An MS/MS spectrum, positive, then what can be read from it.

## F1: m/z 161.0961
161.096	100	C11H13O+ precursor
133.100	29	C10H13+ loss of CO
146.072	22
72.988	15
97.002	13
77.039	11	C6H5+ loss of C5H8O
121.065	11	C8H9O+ loss of C3H4
68.981	9
120.981	9
131.050	9	C9H7O+ loss of C2H6
85.013	8
130.941	7
86.976	6
73.004	3
56.967	3
73.046	2
143.081	2
133.066	2
103.013	1
132.898	1
105.069	1	C8H9+ loss of C3H4O
128.060	1
121.016	1
58.030	1
Annotation: Tentative composition C11H13O+. Confidence 0.82. RT 15.1 min.
Structure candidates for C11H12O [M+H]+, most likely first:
2,7-dimethyl-2H-chromene, Cc1ccc2c(c1)OC(C)C=C2: 10%
2,8-dimethyl-2H-chromene, Cc1cccc2c1OC(C)C=C2: 8%
2,6-dimethyl-2H-chromene, Cc1ccc2c(c1)C=CC(C)O2: 7%
bicyclo[4.4.1]undeca-2,4,8-trien-11-one, O=C1C2C=CC=CC1CC=CC2: 7%
something else: 68%

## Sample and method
Instrument: 6545 Q-TOF LC/MS
Run type: pooled QC
Title: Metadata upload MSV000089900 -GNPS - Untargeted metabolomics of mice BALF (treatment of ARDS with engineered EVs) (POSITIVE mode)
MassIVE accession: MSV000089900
